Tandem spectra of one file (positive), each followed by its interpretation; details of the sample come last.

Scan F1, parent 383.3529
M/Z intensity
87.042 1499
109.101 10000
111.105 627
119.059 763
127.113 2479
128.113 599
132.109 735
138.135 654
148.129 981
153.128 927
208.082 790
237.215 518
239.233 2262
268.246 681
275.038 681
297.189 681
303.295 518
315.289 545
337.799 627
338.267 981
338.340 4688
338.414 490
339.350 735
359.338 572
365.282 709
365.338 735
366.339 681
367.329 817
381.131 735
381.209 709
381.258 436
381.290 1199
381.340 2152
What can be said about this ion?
Tentative composition C24H47O3+. RT 7.1 min.

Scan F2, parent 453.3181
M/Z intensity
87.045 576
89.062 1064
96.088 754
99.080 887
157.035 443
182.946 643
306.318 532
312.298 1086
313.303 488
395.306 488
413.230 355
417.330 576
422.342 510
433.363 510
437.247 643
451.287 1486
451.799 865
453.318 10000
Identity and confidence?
Tentative composition C24H46NaO6+. Another ion of the same compound would help confirm this. RT 7.3 min.

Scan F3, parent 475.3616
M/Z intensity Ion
103.077 450
117.082 357
127.148 265
133.084 397
137.013 410
147.117 304
175.132 212
181.126 476
191.088 410
191.111 265
200.003 238
233.173 463 C12H25O4+
234.114 225
242.978 436
267.173 291
311.295 10000 C20H39O2+ loss of C6H12O5
312.294 1892
314.305 410
343.701 344
472.777 291
473.253 423
473.301 939
473.361 291
473.823 1111
Annotation?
Tentatively 2-[2-[2-(2-octadecanoyloxyethoxy)ethoxy]ethoxy]acetic acid, CCCCCCCCCCCCCCCCCC(=O)OCCOCCOCCOCC(=O)O or a related isomer (C26H50O7, [M+H]+). RT 7.3 min.
Chance of each structure for C26H50O7 [M+H]+: 2-[2-[2-(2-octadecanoyloxyethoxy)ethoxy]ethoxy]acetic acid, CCCCCCCCCCCCCCCCCC(=O)OCCOCCOCCOCC(=O)O: 0.64; none of these: 0.36

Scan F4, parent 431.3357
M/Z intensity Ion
98.982 541
119.071 506 C5H11O3+
120.978 401
169.084 506
173.023 436
188.116 436
196.970 471
204.092 471
228.982 489
231.025 506
267.265 384
284.265 471
297.103 279
302.185 628
311.295 10000 C20H39O2+ loss of C4H8O4
312.301 2373
313.307 1588
365.716 384
410.428 419
What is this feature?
C24H47O6+; most likely C24H46O6 as [M+H]+. No structure assigned. RT 7.3 min.
Chance of each structure for C24H46O6 [M+H]+: 2-[2-(2-octadecanoyloxyethoxy)ethoxy]acetic acid, CCCCCCCCCCCCCCCCCC(=O)OCCOCCOCC(=O)O: 0.48; Sorbitan stearate, CCCCCCCCCCCCCCCCCC(=O)OCC(O)C1OCC(O)C1O: 0.05; none of these: 0.47

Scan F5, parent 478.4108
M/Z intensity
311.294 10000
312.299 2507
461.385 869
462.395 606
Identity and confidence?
Ion formula C26H56NO6+; adduct and structure open. Much of the strong signal is not assigned to this ion. RT 7.5 min.

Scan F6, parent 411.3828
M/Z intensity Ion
81.071 884
85.100 2086 C6H13+
97.102 544 C7H13+
109.101 10000 C8H13+
110.106 1859
123.119 612
127.110 1655
141.086 431
174.086 862
233.224 612
267.272 703
323.147 431
349.198 476
350.200 612
390.811 612
393.322 453
409.247 453
Annotation?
Tentative composition C26H51O3+. Another ion of the same compound would help confirm this. RT 7.7 min.

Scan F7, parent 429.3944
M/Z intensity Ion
81.068 1022
109.100 10000 C8H13+
111.115 1115
127.112 1425 C8H15O+
190.887 1146
191.105 836
213.003 867
213.173 588
214.992 681
221.115 526
268.276 619
273.170 619
291.115 681
295.150 526
312.247 619
383.332 712
393.372 2693 C26H49O2+ loss of 2 H2O
410.338 650
411.391 1455
414.363 588
415.219 959
427.213 495
427.304 3157
427.344 1146
427.368 1053
427.440 712
What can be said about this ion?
Tentative composition C26H53O4+. RT 7.7 min.

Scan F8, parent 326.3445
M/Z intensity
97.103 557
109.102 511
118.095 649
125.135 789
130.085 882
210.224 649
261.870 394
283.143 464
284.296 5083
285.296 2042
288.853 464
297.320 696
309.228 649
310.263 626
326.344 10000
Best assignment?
Losses from the precursor: C3H6 to 284.296. Small ions: 109.102 C8H13+. RT 7.7 min.

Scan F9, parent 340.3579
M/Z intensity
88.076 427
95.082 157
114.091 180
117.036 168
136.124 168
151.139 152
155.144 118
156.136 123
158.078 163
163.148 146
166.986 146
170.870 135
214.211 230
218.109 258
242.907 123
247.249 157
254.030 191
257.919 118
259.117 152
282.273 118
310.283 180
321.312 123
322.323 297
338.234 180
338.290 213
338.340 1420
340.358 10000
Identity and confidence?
Tentative composition C22H46NO+. RT 7.9 min.

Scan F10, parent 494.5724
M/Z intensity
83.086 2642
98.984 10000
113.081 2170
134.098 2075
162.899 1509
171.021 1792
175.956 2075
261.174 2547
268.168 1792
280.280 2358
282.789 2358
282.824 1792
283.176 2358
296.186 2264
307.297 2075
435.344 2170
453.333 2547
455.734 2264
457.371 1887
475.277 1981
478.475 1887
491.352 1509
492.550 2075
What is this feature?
Small ions: 113.081 C4H9N4+, 83.086 C6H11+. RT 8.1 min.

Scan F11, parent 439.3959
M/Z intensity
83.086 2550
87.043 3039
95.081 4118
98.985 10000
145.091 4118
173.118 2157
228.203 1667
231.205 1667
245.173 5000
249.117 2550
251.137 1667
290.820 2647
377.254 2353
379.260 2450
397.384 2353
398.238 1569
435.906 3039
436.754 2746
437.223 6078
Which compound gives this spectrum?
Losses from the precursor: C2H2O to 397.384. Small ions: 87.043 C4H7O2+. RT 8.2 min.

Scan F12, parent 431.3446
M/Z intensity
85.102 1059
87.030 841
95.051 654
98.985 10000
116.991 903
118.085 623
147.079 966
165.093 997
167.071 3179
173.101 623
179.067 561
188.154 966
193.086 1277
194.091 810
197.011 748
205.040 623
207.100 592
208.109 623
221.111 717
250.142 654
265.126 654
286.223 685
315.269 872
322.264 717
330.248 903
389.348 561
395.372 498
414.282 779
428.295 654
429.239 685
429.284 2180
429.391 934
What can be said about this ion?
Small ions: 118.085 C5H12NO2+, 85.102 C6H13+. RT 8.4 min.

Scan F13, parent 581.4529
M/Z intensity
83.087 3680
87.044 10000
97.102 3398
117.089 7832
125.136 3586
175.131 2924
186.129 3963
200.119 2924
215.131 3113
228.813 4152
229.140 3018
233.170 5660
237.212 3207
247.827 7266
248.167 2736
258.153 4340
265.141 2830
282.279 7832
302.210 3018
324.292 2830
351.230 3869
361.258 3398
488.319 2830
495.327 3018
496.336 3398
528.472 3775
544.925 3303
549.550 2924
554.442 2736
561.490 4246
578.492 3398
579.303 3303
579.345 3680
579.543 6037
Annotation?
Tentative composition C36H62NaO4+. Another ion of the same compound would help confirm this. RT 8.5 min.

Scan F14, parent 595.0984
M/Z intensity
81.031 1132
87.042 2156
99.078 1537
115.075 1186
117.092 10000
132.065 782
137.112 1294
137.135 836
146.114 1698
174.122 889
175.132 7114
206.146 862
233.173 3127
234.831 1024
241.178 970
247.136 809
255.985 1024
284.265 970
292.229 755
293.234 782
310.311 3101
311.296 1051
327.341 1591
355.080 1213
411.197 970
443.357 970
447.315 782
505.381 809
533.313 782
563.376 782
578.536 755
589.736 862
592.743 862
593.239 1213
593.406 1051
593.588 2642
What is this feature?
Small ions: 132.065 C5H10NO3+, 115.075 C6H11O2+. RT 8.6 min.

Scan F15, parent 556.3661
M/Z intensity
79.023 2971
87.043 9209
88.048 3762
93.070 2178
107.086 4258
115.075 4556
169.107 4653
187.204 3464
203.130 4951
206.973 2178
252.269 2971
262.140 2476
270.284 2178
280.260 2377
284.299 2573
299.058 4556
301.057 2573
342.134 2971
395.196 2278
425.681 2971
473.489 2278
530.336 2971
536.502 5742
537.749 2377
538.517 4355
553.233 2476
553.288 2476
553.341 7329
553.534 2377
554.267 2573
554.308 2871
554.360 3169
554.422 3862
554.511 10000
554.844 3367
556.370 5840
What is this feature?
Small ions: 107.086 C8H11+, 93.070 C7H9+, 87.043 C4H7O2+. RT 8.7 min.

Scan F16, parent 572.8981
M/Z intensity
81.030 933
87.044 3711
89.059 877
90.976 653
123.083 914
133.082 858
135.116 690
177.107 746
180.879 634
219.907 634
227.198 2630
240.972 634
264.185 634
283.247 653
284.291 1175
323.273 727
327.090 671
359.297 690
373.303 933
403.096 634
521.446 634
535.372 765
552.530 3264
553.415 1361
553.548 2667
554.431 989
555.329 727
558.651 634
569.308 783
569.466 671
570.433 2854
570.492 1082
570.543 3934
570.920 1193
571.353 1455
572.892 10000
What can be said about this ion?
Small ions: 135.116 C10H15+, 89.059 C4H9O2+, 87.044 C4H7O2+. RT 8.9 min.

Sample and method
Source: Homo sapiens
Instrument: maXis
Study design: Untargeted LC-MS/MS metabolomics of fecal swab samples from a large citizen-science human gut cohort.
Clinical group: unhealthy (not otherwise specified)
Extract: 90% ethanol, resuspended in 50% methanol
Material: feces
Title: AmericanGut3K dataset
Repository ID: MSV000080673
